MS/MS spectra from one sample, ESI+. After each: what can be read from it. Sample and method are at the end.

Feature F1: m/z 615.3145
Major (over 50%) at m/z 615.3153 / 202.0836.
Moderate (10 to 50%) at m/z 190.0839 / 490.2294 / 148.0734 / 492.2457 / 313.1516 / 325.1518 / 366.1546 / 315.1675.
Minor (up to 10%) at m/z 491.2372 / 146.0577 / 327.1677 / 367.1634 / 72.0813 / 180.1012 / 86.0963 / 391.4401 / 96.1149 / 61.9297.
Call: Tentatively Urobilinogen, CCC1=C(C)C(Cc2[nH]c(Cc3[nH]c(CC4NC(=O)C(C)=C4CC)c(C)c3CCC(=O)O)c(CCC(=O)O)c2C)NC1=O (C33H44N4O6, [M+Na]+). Class: Tetrapyrroles and derivatives. Retention time: 3.9 min.
Candidates for C33H44N4O6 [M+Na]+, with the chance of each: Urobilinogen, CCC1=C(C)C(Cc2[nH]c(Cc3[nH]c(CC4NC(=O)C(C)=C4CC)c(C)c3CCC(=O)O)c(CCC(=O)O)c2C)NC1=O, p=68%; CCC1=C(C)C(Cc2[nH]c(Cc3[nH]c(CC4NC(=O)C(CC)=C4C)c(C)c3CCC(=O)O)c(CCC(=O)O)c2C)NC1=O, p=8%; not listed, p=24%
Peak formulas, by exact mass: m/z 72.0813 C4H10N+; m/z 86.0963 C5H12N+; m/z 146.0577 C7H9NNaO+; m/z 148.0734 C7H11NNaO+; m/z 180.1012 C10H14NO2+; m/z 190.0839 C9H13NNaO2+; m/z 202.0836 C10H13NNaO2+; m/z 490.2294 C26H33N3NaO5+ (loss of C7H11NO); m/z 491.2372 C26H34N3NaO5+•; m/z 492.2457 C26H35N3NaO5+ (loss of C7H9NO); m/z 615.3153 C33H44N4NaO6+ (precursor)

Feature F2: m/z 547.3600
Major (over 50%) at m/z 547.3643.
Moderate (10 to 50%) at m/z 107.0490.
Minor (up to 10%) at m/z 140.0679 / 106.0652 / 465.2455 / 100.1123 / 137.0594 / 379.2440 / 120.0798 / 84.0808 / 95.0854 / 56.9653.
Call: Low-mass fragments fit 106.0652 C7H8N+, 100.1123 C6H14N+, 95.0854 C7H11+, 84.0808 C5H10N+. Possible markers: 84.0808 (lysine or pipecolate immonium). Retention time: 3.9 min.

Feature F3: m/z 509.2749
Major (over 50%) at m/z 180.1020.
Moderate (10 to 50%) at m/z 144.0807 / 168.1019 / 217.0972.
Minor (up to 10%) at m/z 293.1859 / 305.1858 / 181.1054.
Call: Low-mass fragments fit 144.0807 C10H10N+. Formula candidates: C28H37N4O5+ (score 0.16, explains 100%). Retention time: 3.9 min.

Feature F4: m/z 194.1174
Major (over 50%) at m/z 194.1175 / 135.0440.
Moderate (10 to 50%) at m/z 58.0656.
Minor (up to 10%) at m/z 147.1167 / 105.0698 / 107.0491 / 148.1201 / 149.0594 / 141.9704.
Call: Tentatively (4-carboxyphenyl)methyl-trimethylazanium, C[N+](C)(C)Cc1ccc(C(=O)O)cc1 (C11H16NO2, [M]+). Retention time: 3.9 min.
Candidates for C11H16NO2 [M]+, with the chance of each: (4-carboxyphenyl)methyl-trimethylazanium, C[N+](C)(C)Cc1ccc(C(=O)O)cc1, p=57%; (3-carboxyphenyl)methyl-trimethylazanium, C[N+](C)(C)Cc1cccc(C(=O)O)c1, p=6%; not listed, p=37%
Peak formulas, by exact mass: m/z 58.0656 C3H8N+ (loss of C8H8O2); m/z 105.0698 C8H9+ (loss of C3H7NO2); m/z 135.0440 C8H7O2+ (loss of C3H9N); m/z 194.1175 C11H16NO2+ (precursor)

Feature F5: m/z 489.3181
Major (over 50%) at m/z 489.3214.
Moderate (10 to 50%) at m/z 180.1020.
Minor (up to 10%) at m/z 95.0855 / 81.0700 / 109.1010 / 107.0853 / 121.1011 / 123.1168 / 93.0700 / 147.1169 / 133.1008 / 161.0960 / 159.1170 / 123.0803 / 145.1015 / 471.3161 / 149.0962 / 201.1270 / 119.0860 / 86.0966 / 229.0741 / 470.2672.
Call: Low-mass fragments fit 159.1170 C12H15+, 149.0962 C10H13O+, 147.1169 C11H15+, 145.1015 C11H13+, 133.1008 C10H13+, 123.1168 C9H15+, 121.1011 C9H13+, 119.0860 C9H11+, 109.1010 C8H13+, 107.0853 C8H11+, 95.0855 C7H11+, 93.0700 C7H9+, 86.0966 C5H12N+, 81.0700 C6H9+. Formula candidates: C24H45N2O8+ (score 0.11, explains 96%). Retention time: 3.9 min.

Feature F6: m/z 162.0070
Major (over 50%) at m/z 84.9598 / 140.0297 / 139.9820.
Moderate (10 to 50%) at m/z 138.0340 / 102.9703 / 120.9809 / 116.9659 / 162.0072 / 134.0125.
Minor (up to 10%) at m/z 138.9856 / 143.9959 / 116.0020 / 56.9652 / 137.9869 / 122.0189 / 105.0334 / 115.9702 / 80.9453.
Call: Reads as inorganic or metal-containing ion. Retention time: 3.9 min.

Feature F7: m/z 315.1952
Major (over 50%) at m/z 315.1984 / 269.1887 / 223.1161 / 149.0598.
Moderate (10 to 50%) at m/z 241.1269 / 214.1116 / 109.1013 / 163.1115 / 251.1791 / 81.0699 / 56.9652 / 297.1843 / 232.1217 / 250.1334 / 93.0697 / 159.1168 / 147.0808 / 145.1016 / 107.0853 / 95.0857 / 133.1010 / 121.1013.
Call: Losses from the precursor: H2O to 297.1843, CH2O2 + H2O to 251.1791. Low-mass fragments fit 159.1168 C12H15+, 145.1016 C11H13+, 133.1010 C10H13+, 121.1013 C9H13+, 109.1013 C8H13+, 107.0853 C8H11+, 95.0857 C7H11+, 93.0697 C7H9+, 81.0699 C6H9+. Retention time: 3.9 min.

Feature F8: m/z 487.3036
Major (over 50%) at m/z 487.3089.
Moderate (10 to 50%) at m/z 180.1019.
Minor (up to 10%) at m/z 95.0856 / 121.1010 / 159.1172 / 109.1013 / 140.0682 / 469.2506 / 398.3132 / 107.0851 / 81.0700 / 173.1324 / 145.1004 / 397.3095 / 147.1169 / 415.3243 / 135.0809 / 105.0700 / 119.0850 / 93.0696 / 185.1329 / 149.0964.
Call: Low-mass fragments fit 173.1324 C13H17+, 159.1172 C12H15+, 149.0964 C10H13O+, 147.1169 C11H15+, 145.1004 C11H13+, 135.0809 C9H11O+, 121.1010 C9H13+, 119.0850 C9H11+, 109.1013 C8H13+, 107.0851 C8H11+, 105.0700 C8H9+, 95.0856 C7H11+, 93.0696 C7H9+, 81.0700 C6H9+. Retention time: 4.0 min.

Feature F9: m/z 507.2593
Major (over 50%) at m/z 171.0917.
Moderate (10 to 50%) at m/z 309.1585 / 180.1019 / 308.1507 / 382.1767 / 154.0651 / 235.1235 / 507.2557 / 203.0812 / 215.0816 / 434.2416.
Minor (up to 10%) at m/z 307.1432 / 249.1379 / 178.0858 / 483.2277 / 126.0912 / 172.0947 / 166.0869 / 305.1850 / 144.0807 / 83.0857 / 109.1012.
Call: Ion formula probably C28H35N4O5+. Retention time: 4.0 min.
Peak formulas, by exact mass: m/z 126.0912 C7H12NO+; m/z 154.0651 C11H8N+; m/z 166.0869 C9H12NO2+; m/z 171.0917 C11H11N2+; m/z 178.0858 C10H12NO2+; m/z 180.1019 C10H14NO2+; m/z 203.0812 C11H11N2O2+; m/z 215.0816 C12H11N2O2+; m/z 235.1235 C16H15N2+; m/z 249.1379 C17H17N2+; m/z 307.1432 C19H19N2O2+; m/z 308.1507 C16H22NO5+ (loss of C12H13N3); m/z 309.1585 C19H21N2O2+ (loss of C9H14N2O3); m/z 382.1767 C21H24N3O4+ (loss of C7H11NO); m/z 434.2416 C26H32N3O3+ (loss of C2H3NO2); m/z 507.2557 C28H35N4O5+ (precursor)

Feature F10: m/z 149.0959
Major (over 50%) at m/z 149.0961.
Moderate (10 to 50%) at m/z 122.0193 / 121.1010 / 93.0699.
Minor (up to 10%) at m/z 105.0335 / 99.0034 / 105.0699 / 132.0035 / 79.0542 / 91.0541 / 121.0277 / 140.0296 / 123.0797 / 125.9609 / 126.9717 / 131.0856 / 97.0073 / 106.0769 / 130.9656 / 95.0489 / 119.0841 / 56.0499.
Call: Ion formula C10H13O+; adduct and structure open. Retention time: 4.0 min.
Peak formulas, by exact mass: m/z 79.0542 C6H7+ (loss of C4H6O); m/z 91.0541 C7H7+ (loss of C3H6O); m/z 93.0699 C7H9+ (loss of C3H4O); m/z 95.0489 C6H7O+ (loss of C4H6); m/z 105.0335 C7H5O+ (loss of C3H8); m/z 105.0699 C8H9+ (loss of C2H4O); m/z 121.1010 C9H13+ (loss of CO); m/z 123.0797 C8H11O+ (loss of C2H2); m/z 131.0856 C10H11+ (loss of H2O); m/z 149.0961 C10H13O+ (precursor)

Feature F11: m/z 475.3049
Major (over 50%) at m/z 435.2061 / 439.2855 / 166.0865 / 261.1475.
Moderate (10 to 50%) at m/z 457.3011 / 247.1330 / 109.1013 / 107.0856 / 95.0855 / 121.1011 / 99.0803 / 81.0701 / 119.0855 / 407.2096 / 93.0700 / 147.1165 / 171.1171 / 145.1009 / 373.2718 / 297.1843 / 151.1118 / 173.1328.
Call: Ion formula C28H43O6+; adduct and structure open. Retention time: 4.0 min.
Peak formulas, by exact mass: m/z 81.0701 C6H9+; m/z 93.0700 C7H9+; m/z 95.0855 C7H11+; m/z 99.0803 C6H11O+; m/z 107.0856 C8H11+; m/z 109.1013 C8H13+; m/z 119.0855 C9H11+; m/z 121.1011 C9H13+; m/z 145.1009 C11H13+; m/z 147.1165 C11H15+; m/z 151.1118 C10H15O+; m/z 171.1171 C13H15+; m/z 173.1328 C13H17+; m/z 247.1330 C15H19O3+; m/z 261.1475 C16H21O3+; m/z 297.1843 C20H25O2+ (loss of C8H18O4); m/z 373.2718 C24H37O3+ (loss of C4H6O3); m/z 439.2855 C28H39O4+ (loss of 2 H2O)

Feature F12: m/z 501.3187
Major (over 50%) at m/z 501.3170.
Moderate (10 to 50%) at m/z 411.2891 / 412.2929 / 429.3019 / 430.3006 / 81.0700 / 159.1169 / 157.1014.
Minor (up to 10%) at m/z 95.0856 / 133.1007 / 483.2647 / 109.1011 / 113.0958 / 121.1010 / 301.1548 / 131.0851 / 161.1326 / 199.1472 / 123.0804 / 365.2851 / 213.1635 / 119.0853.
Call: Ion formula probably C28H46NaO6+. Retention time: 4.0 min.
Peak formulas, by exact mass: m/z 81.0700 C6H9+; m/z 95.0856 C7H11+; m/z 109.1011 C8H13+; m/z 113.0958 C7H13O+; m/z 119.0853 C9H11+; m/z 121.1010 C9H13+; m/z 123.0804 C8H11O+; m/z 131.0851 C10H11+; m/z 133.1007 C10H13+; m/z 157.1014 C12H13+; m/z 159.1169 C12H15+; m/z 161.1326 C12H17+; m/z 199.1472 C15H19+; m/z 213.1635 C16H21+; m/z 365.2851 C26H37O+ (loss of C2H9NaO5); m/z 412.2929 C25H41NaO3+•; m/z 429.3019 C27H41O4+ (loss of CH5NaO2); m/z 501.3170 C28H46NaO6+ (precursor)

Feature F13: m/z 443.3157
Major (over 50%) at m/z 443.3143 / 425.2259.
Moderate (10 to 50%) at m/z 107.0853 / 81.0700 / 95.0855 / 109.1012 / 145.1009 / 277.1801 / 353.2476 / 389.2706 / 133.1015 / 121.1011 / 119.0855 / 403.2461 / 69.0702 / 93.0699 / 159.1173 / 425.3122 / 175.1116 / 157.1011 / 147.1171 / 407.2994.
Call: Low-mass fragments fit 159.1173 C12H15+, 157.1011 C12H13+, 147.1171 C11H15+, 145.1009 C11H13+, 133.1015 C10H13+, 121.1011 C9H13+, 119.0855 C9H11+, 109.1012 C8H13+, 107.0853 C8H11+, 95.0855 C7H11+, 93.0699 C7H9+, 81.0700 C6H9+, 69.0702 C5H9+. Retention time: 4.0 min.

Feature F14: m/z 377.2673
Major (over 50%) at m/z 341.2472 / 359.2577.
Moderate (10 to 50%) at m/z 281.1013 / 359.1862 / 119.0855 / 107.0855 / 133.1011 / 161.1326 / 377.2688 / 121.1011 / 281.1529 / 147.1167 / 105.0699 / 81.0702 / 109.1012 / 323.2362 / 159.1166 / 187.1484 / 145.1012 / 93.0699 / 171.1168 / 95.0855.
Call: Tentatively Norcholic acid, CC(CC(=O)O)C1CCC2C3C(O)CC4CC(O)CCC4(C)C3CC(O)C12C (C23H38O5, [M+H-H2O]+). Class: Steroids and steroid derivatives. Retention time: 4.1 min.
Candidates, with the chance of each: Norcholic acid, CC(CC(=O)O)C1CCC2C3C(O)CC4CC(O)CCC4(C)C3CC(O)C12C as [M+H-H2O]+, p=56%; Noravicholic acid, CC(CC(=O)O)C1C(O)CC2C3C(O)CC4CC(O)CCC4(C)C3CCC21C as [M+H-H2O]+, p=6%; CC(CC(=O)O)C1CCC2C3C=CC4CC(O)CCC4(C)C3CC(O)C12C as [M+H]+, p=5%; Norhyocholic acid, CC(CC(=O)O)C1CCC2C3C(O)C(O)C4CC(O)CCC4(C)C3CCC12C as [M+H-H2O]+, p=3%; not listed, p=30%
Peak formulas, by exact mass: m/z 81.0702 C6H9+; m/z 93.0699 C7H9+; m/z 95.0855 C7H11+; m/z 105.0699 C8H9+; m/z 107.0855 C8H11+; m/z 109.1012 C8H13+; m/z 119.0855 C9H11+; m/z 121.1011 C9H13+; m/z 133.1011 C10H13+; m/z 145.1012 C11H13+; m/z 147.1167 C11H15+; m/z 159.1166 C12H15+; m/z 161.1326 C12H17+; m/z 171.1168 C13H15+; m/z 187.1484 C14H19+ (loss of C9H18O4); m/z 323.2362 C23H31O+ (loss of 3 H2O); m/z 341.2472 C23H33O2+ (loss of 2 H2O); m/z 359.2577 C23H35O3+ (loss of H2O); m/z 377.2688 C23H37O4+ (precursor)

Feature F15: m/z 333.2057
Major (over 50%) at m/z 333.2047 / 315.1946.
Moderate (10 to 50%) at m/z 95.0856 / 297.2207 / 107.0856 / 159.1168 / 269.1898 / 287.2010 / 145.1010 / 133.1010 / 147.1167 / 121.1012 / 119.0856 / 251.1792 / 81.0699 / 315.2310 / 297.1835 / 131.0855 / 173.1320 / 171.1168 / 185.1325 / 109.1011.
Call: Ion C20H29O4+, likely [M+H]+ of C20H28O4; structure open. Retention time: 4.1 min.
Candidates for C20H28O4 [M+H]+, with the chance of each: C=C1CC23CC1CCC2C12CCCC(C)(C(=O)OC1)C2C3(O)CO, p=18%; C=C1CC23CC1CCC2C12CCCC(C)(COC1O)C2C3C(=O)O, p=13%; CC(C)(O)c1ccc2c(c1)C(O)CC1C(C)(C(=O)O)CCCC21C, p=10%; 7beta,18-Dihydroxykaurenolide, C=C1CC23CC1CCC2C1(C)CCCC2(CO)C(=O)OC(C21)C3O, p=3%; not listed, p=56%
Peak formulas, by exact mass: m/z 81.0699 C6H9+; m/z 95.0856 C7H11+; m/z 107.0856 C8H11+; m/z 109.1011 C8H13+; m/z 119.0856 C9H11+; m/z 121.1012 C9H13+; m/z 131.0855 C10H11+; m/z 133.1010 C10H13+; m/z 145.1010 C11H13+ (loss of C9H16O4); m/z 147.1167 C11H15+ (loss of C9H14O4); m/z 159.1168 C12H15+ (loss of C8H14O4); m/z 171.1168 C13H15+ (loss of C7H14O4); m/z 173.1320 C13H17+ (loss of C7H12O4); m/z 185.1325 C14H17+ (loss of C6H12O4); m/z 251.1792 C19H23+ (loss of CH6O4); m/z 269.1898 C19H25O+ (loss of CH2O2 + H2O); m/z 287.2010 C19H27O2+ (loss of CH2O2); m/z 297.1835 C20H25O2+ (loss of 2 H2O); m/z 315.1946 C20H27O3+ (loss of H2O); m/z 333.2047 C20H29O4+ (precursor)

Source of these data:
Species: Rattus norvegicus
MS platform: maXis
Preparation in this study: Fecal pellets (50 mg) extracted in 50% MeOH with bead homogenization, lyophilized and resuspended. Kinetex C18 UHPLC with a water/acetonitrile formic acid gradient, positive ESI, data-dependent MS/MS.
Sample: material: feces; method: C18 reverse-phase LC-MS/MS, positive polarity
Project: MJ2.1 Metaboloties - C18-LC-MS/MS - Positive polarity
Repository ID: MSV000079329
